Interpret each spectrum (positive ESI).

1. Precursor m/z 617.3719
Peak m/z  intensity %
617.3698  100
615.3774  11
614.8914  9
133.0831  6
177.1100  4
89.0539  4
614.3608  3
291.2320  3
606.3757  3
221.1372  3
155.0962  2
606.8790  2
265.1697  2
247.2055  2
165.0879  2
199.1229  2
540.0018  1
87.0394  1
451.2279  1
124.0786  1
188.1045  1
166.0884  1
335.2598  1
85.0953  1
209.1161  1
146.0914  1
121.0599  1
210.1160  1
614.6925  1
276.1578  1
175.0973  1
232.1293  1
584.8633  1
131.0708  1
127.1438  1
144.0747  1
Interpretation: Ion formula probably C28H57O14+. A better scan would help confirm this. Observed at 4.7 min.

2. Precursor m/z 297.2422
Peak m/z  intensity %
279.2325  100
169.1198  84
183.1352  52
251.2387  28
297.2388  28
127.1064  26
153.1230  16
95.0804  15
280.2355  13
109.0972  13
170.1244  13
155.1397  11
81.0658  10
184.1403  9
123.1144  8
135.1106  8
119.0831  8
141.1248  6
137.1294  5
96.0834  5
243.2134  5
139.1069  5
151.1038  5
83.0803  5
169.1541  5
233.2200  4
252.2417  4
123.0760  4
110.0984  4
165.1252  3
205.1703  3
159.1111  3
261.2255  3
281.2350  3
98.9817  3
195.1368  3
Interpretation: Composition C18H33O3+; not identified further. A better scan would help confirm this. Confidence 0.98. Observed at 4.7 min.
Peak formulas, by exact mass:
- 169.1198 C10H17O2+ loss of C8H16O
- 183.1352 C11H19O2+ loss of C7H14O
- 279.2325 C18H31O2+ loss of H2O
- 297.2388 C18H33O3+ (precursor)

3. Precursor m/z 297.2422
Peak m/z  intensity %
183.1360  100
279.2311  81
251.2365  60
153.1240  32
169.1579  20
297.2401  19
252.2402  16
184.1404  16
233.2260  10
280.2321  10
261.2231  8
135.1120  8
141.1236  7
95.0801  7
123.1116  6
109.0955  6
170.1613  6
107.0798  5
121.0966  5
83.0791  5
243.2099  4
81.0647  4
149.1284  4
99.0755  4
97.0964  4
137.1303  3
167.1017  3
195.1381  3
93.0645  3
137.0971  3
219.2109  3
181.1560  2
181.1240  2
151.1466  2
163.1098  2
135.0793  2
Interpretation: C18H33O3+; most likely C18H32O3 as [M+H]+. No structure assigned. Confidence 0.86. Observed at 4.7 min.
Peak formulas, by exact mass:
- 169.1579 C11H21O+ loss of C7H12O2
- 183.1360 C11H19O2+ loss of C7H14O
- 233.2260 C17H29+ loss of CH2O2 + H2O
- 243.2099 C18H27+ loss of 3 H2O
- 251.2365 C17H31O+ loss of CH2O2
- 279.2311 C18H31O2+ loss of H2O
- 297.2401 C18H33O3+ (precursor)

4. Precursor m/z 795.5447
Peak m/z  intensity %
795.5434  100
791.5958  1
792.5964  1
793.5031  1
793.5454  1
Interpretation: Ion formula probably C39H80NaO14+. This ion alone may not settle the call. Observed at 4.8 min.

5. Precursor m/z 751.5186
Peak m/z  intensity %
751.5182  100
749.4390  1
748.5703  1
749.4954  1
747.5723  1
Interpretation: Composition C37H76NaO13+; not identified further. This ion alone may not settle the call. Observed at 4.8 min.

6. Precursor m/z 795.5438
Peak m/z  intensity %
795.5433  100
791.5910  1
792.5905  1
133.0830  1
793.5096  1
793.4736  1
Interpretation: Ion formula probably C39H80NaO14+. This ion alone may not settle the call. Observed at 4.8 min.

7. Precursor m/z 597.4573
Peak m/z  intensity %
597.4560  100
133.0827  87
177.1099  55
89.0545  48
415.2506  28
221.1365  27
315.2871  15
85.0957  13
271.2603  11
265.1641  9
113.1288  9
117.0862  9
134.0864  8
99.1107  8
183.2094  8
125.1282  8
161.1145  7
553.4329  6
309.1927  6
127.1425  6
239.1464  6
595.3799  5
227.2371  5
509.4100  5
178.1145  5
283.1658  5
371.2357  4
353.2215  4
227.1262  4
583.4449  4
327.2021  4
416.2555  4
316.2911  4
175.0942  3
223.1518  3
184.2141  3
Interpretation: C31H65O10+; most likely C31H64O10 as [M+H]+. No structure assigned. Observed at 4.9 min.

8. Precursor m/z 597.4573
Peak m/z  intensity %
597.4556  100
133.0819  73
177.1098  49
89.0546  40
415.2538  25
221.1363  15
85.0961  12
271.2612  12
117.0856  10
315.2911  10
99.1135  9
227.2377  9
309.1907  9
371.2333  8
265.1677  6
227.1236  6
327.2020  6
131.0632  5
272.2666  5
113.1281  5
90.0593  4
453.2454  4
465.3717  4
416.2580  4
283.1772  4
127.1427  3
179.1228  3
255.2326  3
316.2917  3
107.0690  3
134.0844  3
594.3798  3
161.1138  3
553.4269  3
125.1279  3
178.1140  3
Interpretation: C31H65O10+; most likely C31H64O10 as [M+H]+. No structure assigned. Observed at 4.9 min.

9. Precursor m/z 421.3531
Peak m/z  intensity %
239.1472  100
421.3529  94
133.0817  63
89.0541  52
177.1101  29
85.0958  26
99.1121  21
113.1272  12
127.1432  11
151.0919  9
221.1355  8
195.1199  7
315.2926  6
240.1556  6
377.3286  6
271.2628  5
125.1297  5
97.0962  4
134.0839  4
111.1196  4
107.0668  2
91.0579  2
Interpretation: Composition C23H49O6+; not identified further. A better scan would help confirm this. Observed at 4.9 min.

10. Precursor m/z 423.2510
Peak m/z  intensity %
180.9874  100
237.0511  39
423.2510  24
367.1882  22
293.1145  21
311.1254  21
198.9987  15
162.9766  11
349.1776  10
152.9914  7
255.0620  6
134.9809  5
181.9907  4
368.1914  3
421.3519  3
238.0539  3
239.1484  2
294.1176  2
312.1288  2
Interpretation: [M+H]+ of C20H39O7P, probably dibutyl 2-dibutoxyphosphorylbutanedioate, CCCCOC(=O)CC(C(=O)OCCCC)P(=O)(OCCCC)OCCCC. Confidence 0.76. Observed at 4.9 min.
Possible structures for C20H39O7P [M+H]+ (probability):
- dibutyl 2-dibutoxyphosphorylbutanedioate, CCCCOC(=O)CC(C(=O)OCCCC)P(=O)(OCCCC)OCCCC: 0.76
- something else: 0.24
Peak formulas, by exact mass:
- 162.9766 C4H4O5P+
- 180.9874 C4H6O6P+
- 198.9987 C4H8O7P+
- 237.0511 C8H14O6P+ loss of C12H26O
- 255.0620 C8H16O7P+ loss of C12H24
- 293.1145 C12H22O6P+ loss of C8H18O
- 311.1254 C12H24O7P+ loss of C8H16
- 349.1776 C16H30O6P+ loss of C4H10O
- 367.1882 C16H32O7P+ loss of C4H8
- 423.2510 C20H40O7P+ (precursor)

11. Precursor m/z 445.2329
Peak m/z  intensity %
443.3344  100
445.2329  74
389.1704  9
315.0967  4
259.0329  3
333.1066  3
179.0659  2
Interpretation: Ion formula probably C20H39NaO7P+. Much of the strong signal is not assigned to this ion. Observed at 4.9 min.

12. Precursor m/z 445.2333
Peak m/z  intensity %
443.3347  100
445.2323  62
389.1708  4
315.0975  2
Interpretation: Composition C20H39NaO7P+; not identified further. This ion alone may not settle the call. Much of the strong signal is not assigned to this ion. Observed at 5.0 min.

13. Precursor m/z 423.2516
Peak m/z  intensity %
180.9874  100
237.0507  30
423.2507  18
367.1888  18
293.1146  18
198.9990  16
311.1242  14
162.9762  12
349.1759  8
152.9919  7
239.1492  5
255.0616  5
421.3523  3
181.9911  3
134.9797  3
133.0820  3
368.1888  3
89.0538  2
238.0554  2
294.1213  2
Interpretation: [M+H]+ of C20H39O7P, probably dibutyl 2-dibutoxyphosphorylbutanedioate, CCCCOC(=O)CC(C(=O)OCCCC)P(=O)(OCCCC)OCCCC. Confidence 0.76. Observed at 5.0 min.
Possible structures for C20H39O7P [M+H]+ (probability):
- dibutyl 2-dibutoxyphosphorylbutanedioate, CCCCOC(=O)CC(C(=O)OCCCC)P(=O)(OCCCC)OCCCC: 0.76
- something else: 0.24
Peak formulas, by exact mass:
- 180.9874 C4H6O6P+
- 198.9990 C4H8O7P+
- 237.0507 C8H14O6P+ loss of C12H26O
- 255.0616 C8H16O7P+ loss of C12H24
- 293.1146 C12H22O6P+ loss of C8H18O
- 311.1242 C12H24O7P+ loss of C8H16
- 349.1759 C16H30O6P+ loss of C4H10O
- 367.1888 C16H32O7P+ loss of C4H8
- 423.2507 C20H40O7P+ (precursor)

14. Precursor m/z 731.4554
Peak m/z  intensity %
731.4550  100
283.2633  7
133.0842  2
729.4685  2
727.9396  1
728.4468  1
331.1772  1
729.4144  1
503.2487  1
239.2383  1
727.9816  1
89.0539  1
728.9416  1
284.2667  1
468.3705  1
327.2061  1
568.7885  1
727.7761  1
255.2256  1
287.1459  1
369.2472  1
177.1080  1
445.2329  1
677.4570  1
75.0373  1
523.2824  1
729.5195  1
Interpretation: Ranked ion formulas (unconfirmed): C38H67O13+ (49% of fragment height). Observed at 5.0 min.

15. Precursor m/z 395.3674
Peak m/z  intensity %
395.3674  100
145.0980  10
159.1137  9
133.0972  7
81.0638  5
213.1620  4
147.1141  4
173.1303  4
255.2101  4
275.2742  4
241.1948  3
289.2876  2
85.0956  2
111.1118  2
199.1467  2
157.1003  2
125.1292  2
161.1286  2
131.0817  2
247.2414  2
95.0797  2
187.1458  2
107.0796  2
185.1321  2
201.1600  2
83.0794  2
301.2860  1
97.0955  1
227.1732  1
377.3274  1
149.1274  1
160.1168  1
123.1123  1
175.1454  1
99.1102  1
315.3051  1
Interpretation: Ion formula probably C29H47+. A better scan would help confirm this. Observed at 5.2 min.

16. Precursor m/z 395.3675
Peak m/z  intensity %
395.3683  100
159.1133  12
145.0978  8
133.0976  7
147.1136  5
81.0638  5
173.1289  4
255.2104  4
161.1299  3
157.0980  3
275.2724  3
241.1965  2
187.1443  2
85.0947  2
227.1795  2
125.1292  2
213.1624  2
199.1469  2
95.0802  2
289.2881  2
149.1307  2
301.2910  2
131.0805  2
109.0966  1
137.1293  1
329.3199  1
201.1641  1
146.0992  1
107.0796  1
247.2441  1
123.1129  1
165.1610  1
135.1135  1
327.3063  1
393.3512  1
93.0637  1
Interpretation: Ion formula probably C29H47+. Observed at 5.2 min.

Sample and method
Source: Homo sapiens
Acquired on: maXis
Study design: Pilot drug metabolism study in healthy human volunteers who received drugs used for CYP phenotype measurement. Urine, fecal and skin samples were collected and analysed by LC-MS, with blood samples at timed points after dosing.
Material: skin
Clinical group: healthy
Title: DrugMetabolism
Accession: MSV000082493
